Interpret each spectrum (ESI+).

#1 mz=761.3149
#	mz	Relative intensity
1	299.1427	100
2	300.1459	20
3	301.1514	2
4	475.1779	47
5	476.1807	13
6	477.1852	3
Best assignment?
Tentatively Bilirubin glucuronide, C=CC1=C(C)C(=Cc2[nH]c(Cc3[nH]c(C=C4NC(=O)C(C)=C4C=C)c(C)c3CCC(=O)O)c(CCC(=O)OC3OC(C(=O)O)C(O)C(O)C3O)c2C)NC1=O or a related isomer (C39H44N4O12, [M+H]+). Likely class: Tetrapyrroles and derivatives. Retention time: 5.4 min.
Candidates for C39H44N4O12 [M+H]+, with the chance of each: Bilirubin glucuronide, C=CC1=C(C)C(=Cc2[nH]c(Cc3[nH]c(C=C4NC(=O)C(C)=C4C=C)c(C)c3CCC(=O)O)c(CCC(=O)OC3OC(C(=O)O)C(O)C(O)C3O)c2C)NC1=O 23%; mono(glucosyluronic acid)bilirubin, C=CC1=C(C)C(=Cc2[nH]c(Cc3[nH]c(C=C4NC(=O)C(C)=C4C=C)c(C)c3CCC(=O)OC3OC(C(=O)O)C(O)C(O)C3O)c(CCC(=O)O)c2C)NC1=O 21%; C=CC1=C(C)C(=Cc2[nH]c(Cc3[nH]c(C=C4NC(=O)C(C)=C4C=C)c(C)c3CCC(=O)O)c(CCC(=O)OC3C(O)C(O)OC(C(=O)O)C3O)c2C)NC1=O 3%; C=CC1=C(C)C(=Cc2[nH]c(Cc3[nH]c(C=C4NC(=O)C(C)=C4C=C)c(C)c3CCC(=O)O)c(CCC(=O)OC3C(O)OC(C(=O)O)C(O)C3O)c2C)NC1=O 3%; not listed 50%

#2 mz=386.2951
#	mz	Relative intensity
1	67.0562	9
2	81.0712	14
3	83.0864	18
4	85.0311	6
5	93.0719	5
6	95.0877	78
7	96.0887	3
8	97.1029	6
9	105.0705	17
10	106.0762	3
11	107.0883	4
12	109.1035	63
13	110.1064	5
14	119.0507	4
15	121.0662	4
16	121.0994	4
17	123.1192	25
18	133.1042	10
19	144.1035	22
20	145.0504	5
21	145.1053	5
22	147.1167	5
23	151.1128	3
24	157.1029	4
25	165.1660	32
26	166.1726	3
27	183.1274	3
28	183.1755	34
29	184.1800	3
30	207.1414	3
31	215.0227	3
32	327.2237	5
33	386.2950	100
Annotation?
Ion C21H40NO5+, likely [M+H]+ of C21H39NO5; structure open. Retention time: 5.5 min.
Fragment ions: 386.2950: precursor; 183.1755: C12H23O+; 165.1660: C12H21+; 157.1029: C12H13+; 147.1167: C11H15+; 145.0504: C6H9O4+; 144.1035: C7H14NO2+; 121.0662: C8H9O+; 119.0507: C8H7O+; 105.0705: C8H9+; 97.1029: C7H13+; 95.0877: C7H11+; 93.0719: C7H9+; 83.0864: C6H11+; 81.0712: C6H9+; 67.0562: C5H7+

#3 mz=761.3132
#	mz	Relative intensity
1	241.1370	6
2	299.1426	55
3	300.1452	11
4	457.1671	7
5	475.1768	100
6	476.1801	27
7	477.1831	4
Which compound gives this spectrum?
Tentatively C=CC1=C(C)C(=Cc2[nH]c(Cc3[nH]c(C=C4NC(=O)C(C)=C4C=C)c(C)c3CCC(=O)O)c(CCC(=O)OC3C(O)OC(C(=O)O)C(O)C3O)c2C)NC1=O or a related isomer (C39H44N4O12, [M+H]+). Likely class: Tetrapyrroles and derivatives. This scan alone may not settle the call. Retention time: 5.5 min.
Candidates for C39H44N4O12 [M+H]+, with the chance of each: Bilirubin glucuronide, C=CC1=C(C)C(=Cc2[nH]c(Cc3[nH]c(C=C4NC(=O)C(C)=C4C=C)c(C)c3CCC(=O)O)c(CCC(=O)OC3OC(C(=O)O)C(O)C(O)C3O)c2C)NC1=O 16%; mono(glucosyluronic acid)bilirubin, C=CC1=C(C)C(=Cc2[nH]c(Cc3[nH]c(C=C4NC(=O)C(C)=C4C=C)c(C)c3CCC(=O)OC3OC(C(=O)O)C(O)C(O)C3O)c(CCC(=O)O)c2C)NC1=O 9%; C=CC1=C(C)C(=Cc2[nH]c(Cc3[nH]c(C=C4NC(=O)C(C)=C4C=C)c(C)c3CCC(=O)O)c(CCC(=O)OC3C(O)OC(C(=O)O)C(O)C3O)c2C)NC1=O 9%; C=CC1=C(C)C(=Cc2[nH]c(Cc3[nH]c(C=C4NC(=O)C(C)=C4C=C)c(C)c3CCC(=O)OC3C(O)C(O)OC(C(=O)O)C3O)c(CCC(=O)O)c2C)NC1=O 3%; not listed 63%
Fragment ions: 241.1370: C15H17N2O+

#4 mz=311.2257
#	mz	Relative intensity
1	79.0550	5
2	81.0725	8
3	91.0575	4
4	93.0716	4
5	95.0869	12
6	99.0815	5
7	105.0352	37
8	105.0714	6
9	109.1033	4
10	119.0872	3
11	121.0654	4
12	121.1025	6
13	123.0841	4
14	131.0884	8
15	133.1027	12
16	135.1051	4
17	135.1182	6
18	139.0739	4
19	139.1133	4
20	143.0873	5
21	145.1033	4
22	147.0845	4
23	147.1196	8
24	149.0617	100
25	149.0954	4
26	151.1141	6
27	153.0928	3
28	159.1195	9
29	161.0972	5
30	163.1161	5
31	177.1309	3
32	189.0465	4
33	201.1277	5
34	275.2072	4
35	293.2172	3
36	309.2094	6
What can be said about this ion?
Tentative composition C18H31O4+. Retention time: 5.5 min.
Fragment ions: 161.0972: C11H13O+; 151.1141: C10H15O+; 149.0954: C10H13O+; 149.0617: C9H9O2+; 143.0873: C11H11+; 135.1182: C10H15+; 133.1027: C10H13+; 121.1025: C9H13+; 121.0654: C8H9O+; 105.0714: C8H9+; 105.0352: C7H5O+; 99.0815: C6H11O+; 95.0869: C7H11+; 93.0716: C7H9+; 79.0550: C6H7+

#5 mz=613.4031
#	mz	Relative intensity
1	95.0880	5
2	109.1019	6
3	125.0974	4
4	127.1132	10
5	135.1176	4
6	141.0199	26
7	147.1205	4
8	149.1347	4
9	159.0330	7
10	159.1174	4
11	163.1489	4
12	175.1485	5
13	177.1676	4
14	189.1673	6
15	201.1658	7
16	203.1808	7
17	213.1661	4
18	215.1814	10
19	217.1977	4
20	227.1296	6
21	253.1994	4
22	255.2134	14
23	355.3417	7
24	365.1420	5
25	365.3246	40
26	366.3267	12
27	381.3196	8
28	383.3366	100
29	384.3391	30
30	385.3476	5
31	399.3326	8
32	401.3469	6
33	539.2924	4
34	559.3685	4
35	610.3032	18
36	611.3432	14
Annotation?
Tentatively cholestane-3,7,12,25-tetrol-3-glucuronide, CC(CCCC(C)(C)O)C1CCC2C3C(O)CC4CC(OC5OC(C(=O)O)C(O)C(O)C5O)CCC4(C)C3CC(O)C12C or a related isomer (C33H56O10, [M+H]+). Likely class: Steroids and steroid derivatives. Retention time: 5.5 min.
Candidates for C33H56O10 [M+H]+, with the chance of each: cholestane-3,7,12,25-tetrol-3-glucuronide, CC(CCCC(C)(C)O)C1CCC2C3C(O)CC4CC(OC5OC(C(=O)O)C(O)C(O)C5O)CCC4(C)C3CC(O)C12C 19%; not listed 81%
Fragment ions: 401.3469: C27H45O2+; 385.3476: C27H45O+; 383.3366: C27H43O+; 365.1420: C15H25O10+; 255.2134: C19H27+; 227.1296: C12H19O4+; 215.1814: C16H23+; 213.1661: C16H21+; 203.1808: C15H23+; 201.1658: C15H21+; 175.1485: C13H19+; 163.1489: C12H19+; 149.1347: C11H17+; 141.0199: C6H5O4+; 127.1132: C8H15O+; 109.1019: C8H13+

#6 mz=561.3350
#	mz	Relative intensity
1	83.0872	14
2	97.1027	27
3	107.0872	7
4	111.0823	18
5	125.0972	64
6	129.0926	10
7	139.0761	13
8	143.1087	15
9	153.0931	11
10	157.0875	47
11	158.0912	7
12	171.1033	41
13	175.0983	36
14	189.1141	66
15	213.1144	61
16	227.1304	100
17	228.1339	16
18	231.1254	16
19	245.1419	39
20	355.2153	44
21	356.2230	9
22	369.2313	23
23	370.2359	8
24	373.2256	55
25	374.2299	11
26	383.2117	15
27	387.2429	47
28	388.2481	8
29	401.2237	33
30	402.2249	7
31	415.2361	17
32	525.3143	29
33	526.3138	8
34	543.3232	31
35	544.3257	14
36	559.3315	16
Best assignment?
Tentative composition C28H49O11+. Retention time: 5.5 min.
Fragment ions: 543.3232: C28H47O10+ loss of H2O; 415.2361: C21H35O8+; 387.2429: C20H35O7+; 383.2117: C20H31O7+; 373.2256: C19H33O7+; 369.2313: C20H33O6+; 355.2153: C19H31O6+; 245.1419: C12H21O5+; 231.1254: C11H19O5+; 227.1304: C12H19O4+; 213.1144: C11H17O4+; 189.1141: C9H17O4+; 175.0983: C8H15O4+; 171.1033: C9H15O3+; 157.0875: C8H13O3+; 153.0931: C9H13O2+; 143.1087: C8H15O2+; 139.0761: C8H11O2+; 129.0926: C7H13O2+; 125.0972: C8H13O+; 111.0823: C7H11O+; 107.0872: C8H11+; 97.1027: C7H13+; 83.0872: C6H11+

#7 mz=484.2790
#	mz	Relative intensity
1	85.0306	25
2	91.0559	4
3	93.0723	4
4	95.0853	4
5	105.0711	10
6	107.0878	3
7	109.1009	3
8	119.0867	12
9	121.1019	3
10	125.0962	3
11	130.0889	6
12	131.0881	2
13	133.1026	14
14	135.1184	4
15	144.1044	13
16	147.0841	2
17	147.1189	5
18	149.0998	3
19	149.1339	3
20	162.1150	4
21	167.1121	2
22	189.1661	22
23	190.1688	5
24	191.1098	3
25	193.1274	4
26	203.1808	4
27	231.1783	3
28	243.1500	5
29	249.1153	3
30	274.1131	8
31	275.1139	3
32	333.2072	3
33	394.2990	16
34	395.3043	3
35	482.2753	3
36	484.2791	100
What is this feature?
Fragments with one fitting formula: 149.1339 C11H17+, 135.1184 C10H15+, 107.0878 C8H11+, 85.0306 C4H5O2+. No formula scored well. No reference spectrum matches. Retention time: 5.6 min.

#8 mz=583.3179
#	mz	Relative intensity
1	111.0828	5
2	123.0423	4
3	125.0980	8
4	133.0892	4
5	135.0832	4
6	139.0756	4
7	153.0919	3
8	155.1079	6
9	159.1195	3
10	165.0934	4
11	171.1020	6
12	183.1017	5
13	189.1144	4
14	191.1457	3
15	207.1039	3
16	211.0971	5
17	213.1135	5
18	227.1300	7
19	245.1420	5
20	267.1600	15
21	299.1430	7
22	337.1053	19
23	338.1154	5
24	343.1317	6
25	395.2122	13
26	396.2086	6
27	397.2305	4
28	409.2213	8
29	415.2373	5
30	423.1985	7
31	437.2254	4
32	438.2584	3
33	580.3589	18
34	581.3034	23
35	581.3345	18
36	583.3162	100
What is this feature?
Ion C28H48NaO11+, likely [M+Na]+ of C28H48O11; structure open. This scan alone may not settle the call. Retention time: 5.6 min.
Fragment ions: 583.3162: precursor; 423.1985: C20H32NaO8+; 415.2373: C21H35O8+; 395.2122: C21H31O7+; 245.1420: C12H21O5+; 227.1300: C12H19O4+; 213.1135: C11H17O4+; 207.1039: C12H15O3+; 191.1457: C13H19O+; 189.1144: C9H17O4+; 171.1020: C9H15O3+; 165.0934: C10H13O2+; 155.1079: C9H15O2+; 153.0919: C9H13O2+; 139.0756: C8H11O2+; 125.0980: C8H13O+; 123.0423: C5H8NaO2+

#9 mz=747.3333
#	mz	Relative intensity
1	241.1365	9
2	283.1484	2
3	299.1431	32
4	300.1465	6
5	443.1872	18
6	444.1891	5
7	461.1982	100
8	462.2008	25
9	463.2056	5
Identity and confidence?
Tentatively C=CC1=C(C)C(=Cc2[nH]c(Cc3[nH]c(C=C4NC(=O)C(C)=C4C=C)c(C)c3CCC(=O)OCC3OC(O)C(O)C(O)C3O)c(CCC(=O)O)c2C)NC1=O or a related isomer (C39H46N4O11, [M+H]+). This scan alone may not settle the call. Retention time: 5.6 min.
Candidates for C39H46N4O11 [M+H]+, with the chance of each: C=CC1=C(C)C(=Cc2[nH]c(Cc3[nH]c(C=C4NC(=O)C(C)=C4C=C)c(C)c3CCC(=O)OCC3OC(O)C(O)C(O)C3O)c(CCC(=O)O)c2C)NC1=O 7%; C=CC1=C(C)C(=Cc2[nH]c(Cc3[nH]c(C=C4NC(=O)C(C)=C4C=C)c(C)c3CCC(=O)O)c(CCC(=O)OC3OC(CO)C(O)C(O)C3O)c2C)NC1=O 6%; not listed 87%
Fragment ions: 241.1365: C15H17N2O+

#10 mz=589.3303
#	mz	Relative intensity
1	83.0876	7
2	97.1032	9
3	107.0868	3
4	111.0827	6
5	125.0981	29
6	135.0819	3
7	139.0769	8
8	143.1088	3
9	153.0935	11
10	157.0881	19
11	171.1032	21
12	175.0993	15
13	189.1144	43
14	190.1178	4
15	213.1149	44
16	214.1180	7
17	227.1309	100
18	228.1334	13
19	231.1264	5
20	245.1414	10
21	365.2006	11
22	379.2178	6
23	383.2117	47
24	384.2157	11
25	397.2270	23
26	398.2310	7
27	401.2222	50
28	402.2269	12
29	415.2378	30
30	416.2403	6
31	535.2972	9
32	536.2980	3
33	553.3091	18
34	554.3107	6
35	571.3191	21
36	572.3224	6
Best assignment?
Tentative composition C29H49O12+. Another ion of the same compound would help confirm this. Retention time: 5.6 min.
Fragment ions: 571.3191: C29H47O11+ loss of H2O; 553.3091: C29H45O10+ loss of 2 H2O; 535.2972: C29H43O9+ loss of 3 H2O; 415.2378: C21H35O8+; 401.2222: C20H33O8+; 397.2270: C21H33O7+; 383.2117: C20H31O7+; 365.2006: C20H29O6+; 245.1414: C12H21O5+; 227.1309: C12H19O4+; 213.1149: C11H17O4+; 189.1144: C9H17O4+; 171.1032: C9H15O3+; 157.0881: C8H13O3+; 139.0769: C8H11O2+; 125.0981: C8H13O+; 111.0827: C7H11O+; 97.1032: C7H13+; 83.0876: C6H11+

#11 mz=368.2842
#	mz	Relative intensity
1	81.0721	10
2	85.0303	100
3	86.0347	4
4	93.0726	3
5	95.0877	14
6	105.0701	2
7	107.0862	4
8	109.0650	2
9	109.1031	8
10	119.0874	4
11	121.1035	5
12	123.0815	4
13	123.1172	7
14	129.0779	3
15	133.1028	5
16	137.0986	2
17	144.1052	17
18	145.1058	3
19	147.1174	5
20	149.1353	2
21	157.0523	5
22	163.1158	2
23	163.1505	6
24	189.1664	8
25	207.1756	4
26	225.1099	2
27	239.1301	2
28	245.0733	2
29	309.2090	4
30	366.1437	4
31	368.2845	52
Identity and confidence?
Composition C21H38NO4+; not identified further. This scan alone may not settle the call. Retention time: 5.7 min.
Fragment ions: 368.2845: precursor; 309.2090: C18H29O4+ loss of C3H9N; 207.1756: C14H23O+; 189.1664: C14H21+; 163.1505: C12H19+; 147.1174: C11H15+; 133.1028: C10H13+; 123.1172: C9H15+; 121.1035: C9H13+; 109.1031: C8H13+; 107.0862: C8H11+; 95.0877: C7H11+; 85.0303: C4H5O2+; 81.0721: C6H9+

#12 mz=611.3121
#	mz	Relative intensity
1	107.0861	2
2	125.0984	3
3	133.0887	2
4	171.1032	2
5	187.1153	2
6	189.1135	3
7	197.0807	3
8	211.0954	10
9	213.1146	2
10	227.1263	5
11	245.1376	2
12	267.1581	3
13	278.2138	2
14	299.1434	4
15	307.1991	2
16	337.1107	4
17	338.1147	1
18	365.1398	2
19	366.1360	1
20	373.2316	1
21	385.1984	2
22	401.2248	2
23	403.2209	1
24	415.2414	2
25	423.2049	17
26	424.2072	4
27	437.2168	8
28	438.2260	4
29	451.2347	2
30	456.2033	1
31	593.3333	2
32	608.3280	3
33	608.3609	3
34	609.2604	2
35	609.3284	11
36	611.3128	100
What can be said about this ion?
Tentative composition C29H48NaO12+. Retention time: 5.7 min.
Fragment ions: 611.3128: precursor; 403.2209: C16H35O11+; 385.1984: C21H30NaO5+; 365.1398: C13H26NaO10+; 213.1146: C11H17O4+; 189.1135: C9H17O4+; 171.1032: C9H15O3+; 125.0984: C8H13O+; 107.0861: C8H11+

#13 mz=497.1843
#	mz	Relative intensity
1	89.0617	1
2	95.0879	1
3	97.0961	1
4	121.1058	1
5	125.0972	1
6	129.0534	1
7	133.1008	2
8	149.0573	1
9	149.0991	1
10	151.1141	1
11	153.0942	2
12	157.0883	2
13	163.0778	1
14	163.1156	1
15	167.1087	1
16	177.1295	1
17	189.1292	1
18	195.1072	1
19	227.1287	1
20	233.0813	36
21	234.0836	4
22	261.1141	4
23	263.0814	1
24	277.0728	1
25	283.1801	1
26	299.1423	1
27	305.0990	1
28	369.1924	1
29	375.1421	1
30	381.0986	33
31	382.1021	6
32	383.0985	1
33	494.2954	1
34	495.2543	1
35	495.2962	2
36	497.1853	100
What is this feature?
Ion C25H30NaO9+, likely [M+Na]+ of C25H30O9; structure open. Likely class: Benzene and substituted derivatives. Retention time: 5.7 min.
Fragment ions: 497.1853: precursor; 381.0986: C19H18NaO7+; 261.1141: C15H17O4+; 157.0883: C8H13O3+

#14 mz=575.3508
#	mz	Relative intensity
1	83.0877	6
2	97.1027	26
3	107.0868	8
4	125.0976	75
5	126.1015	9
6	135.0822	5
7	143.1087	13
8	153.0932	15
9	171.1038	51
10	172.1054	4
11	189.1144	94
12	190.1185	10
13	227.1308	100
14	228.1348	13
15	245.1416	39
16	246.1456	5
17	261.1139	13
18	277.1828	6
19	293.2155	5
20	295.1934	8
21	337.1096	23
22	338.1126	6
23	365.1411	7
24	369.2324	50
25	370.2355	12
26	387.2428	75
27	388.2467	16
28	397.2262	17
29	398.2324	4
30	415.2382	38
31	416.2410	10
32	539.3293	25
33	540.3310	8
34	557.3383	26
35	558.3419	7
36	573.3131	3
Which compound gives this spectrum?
Tentative composition C29H51O11+. Retention time: 5.7 min.
Fragment ions: 557.3383: C29H49O10+ loss of H2O; 539.3293: C29H47O9+ loss of 2 H2O; 415.2382: C21H35O8+; 397.2262: C21H33O7+; 387.2428: C20H35O7+; 369.2324: C20H33O6+; 295.1934: C17H27O4+; 293.2155: C18H29O3+; 277.1828: C17H25O3+; 261.1139: C15H17O4+; 245.1416: C12H21O5+; 227.1308: C12H19O4+; 189.1144: C9H17O4+; 171.1038: C9H15O3+; 153.0932: C9H13O2+; 143.1087: C8H15O2+; 135.0822: C9H11O+; 125.0976: C8H13O+; 107.0868: C8H11+; 97.1027: C7H13+; 83.0877: C6H11+

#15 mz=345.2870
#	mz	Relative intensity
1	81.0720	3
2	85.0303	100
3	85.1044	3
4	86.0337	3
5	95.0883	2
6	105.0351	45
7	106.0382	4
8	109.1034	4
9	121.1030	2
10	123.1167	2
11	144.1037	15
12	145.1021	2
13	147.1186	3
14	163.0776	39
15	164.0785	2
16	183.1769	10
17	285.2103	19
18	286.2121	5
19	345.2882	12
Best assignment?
Fragments with one fitting formula: 85.0303 C4H5O2+. Ranked ion formulas (unconfirmed): C17H37N4O3+ (score 0.12, explains 84%). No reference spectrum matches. Retention time: 5.7 min.

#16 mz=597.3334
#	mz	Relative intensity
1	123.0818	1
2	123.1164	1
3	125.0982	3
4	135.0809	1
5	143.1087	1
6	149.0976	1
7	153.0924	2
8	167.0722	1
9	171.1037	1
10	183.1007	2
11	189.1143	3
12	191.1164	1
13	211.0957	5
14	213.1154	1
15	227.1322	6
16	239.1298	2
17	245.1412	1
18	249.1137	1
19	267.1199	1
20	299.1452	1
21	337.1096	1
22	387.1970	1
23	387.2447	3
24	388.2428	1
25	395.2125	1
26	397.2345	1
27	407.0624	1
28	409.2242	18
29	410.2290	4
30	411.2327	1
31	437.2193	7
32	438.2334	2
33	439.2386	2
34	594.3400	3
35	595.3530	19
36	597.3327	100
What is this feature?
Composition C29H50NaO11+; not identified further. Likely class: Glycerolipids. This scan alone may not settle the call. Retention time: 5.8 min.
Fragment ions: 597.3327: precursor; 439.2386: C23H35O8+; 437.2193: C21H34NaO8+; 395.2125: C21H31O7+; 387.1970: C17H32NaO8+; 337.1096: C11H22NaO10+; 249.1137: C14H17O4+; 245.1412: C12H21O5+; 239.1298: C13H19O4+; 213.1154: C11H17O4+; 189.1143: C9H17O4+; 171.1037: C9H15O3+; 167.0722: C9H11O3+; 153.0924: C9H13O2+; 149.0976: C10H13O+; 143.1087: C8H15O2+; 135.0809: C9H11O+; 125.0982: C8H13O+; 123.0818: C8H11O+

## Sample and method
Organism: Homo sapiens
MS platform: maXis
Study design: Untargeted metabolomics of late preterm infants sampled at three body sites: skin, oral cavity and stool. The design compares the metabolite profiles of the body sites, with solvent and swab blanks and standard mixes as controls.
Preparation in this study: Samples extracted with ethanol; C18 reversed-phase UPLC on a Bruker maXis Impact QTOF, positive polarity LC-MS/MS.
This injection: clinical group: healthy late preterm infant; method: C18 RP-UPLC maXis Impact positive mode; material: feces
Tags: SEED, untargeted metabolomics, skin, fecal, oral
